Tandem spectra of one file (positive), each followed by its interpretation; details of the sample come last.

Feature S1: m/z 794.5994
**large (> 30 %)** 184.0715
**medium (10–30 %)** 794.6060 [C46H85NO7P+ precursor], 738.5435, 737.5419 [C43H78O7P+ loss of C3H7N], 736.5297 [C43H77O7P+•], 735.5308 [C43H76O7P+ loss of C3H9N], 146.9795
**small (≤ 10 %)** 589.5552, 185.0755, 86.0946 [C5H12N+]
Result: Likely the lipid PC O-38:5 (C46H84NO7P, [M+H]+). This scan alone may not settle the call. (p = 0.72). tR 11.2 min.

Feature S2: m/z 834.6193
**large (> 30 %)** 184.0717
**medium (10–30 %)** 776.5929, 776.5334 [C41H79NO10P+ loss of C4H10], 652.5942, 361.2825 [C20H42O3P+], 146.9809
**small (≤ 10 %)** 774.5805, 693.6061 [C40H86O6P+ loss of C5H3NO4], 389.3690, 185.0767
Result: Tentative composition C45H89NO10P+. (p = 0.65). tR 11.3 min.

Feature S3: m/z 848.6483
**large (> 30 %)** 184.0706
**medium (10–30 %)** 787.5471
**small (≤ 10 %)** 846.6463, 793.5672, 789.5734 [C47H82O7P+ loss of C3H9N], 788.5562, 782.5453, 643.5969 [C43H79O3+], 360.0342, 146.9790
Result: Tentatively the lipid PC O-42:6 (C50H90NO7P, [M+H]+). (p = 0.65). tR 11.3 min.

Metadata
Organism: Homo sapiens
Instrument: maXis
This injection: clinical group: cystic fibrosis; material: sputum; method: Bruker maXis Impact II, C18 reversed-phase LC-MS/MS; extract: ethyl acetate and methanol
Title: Longitudinal CF Sputum Samples
Tags: Cystic Fibrosis
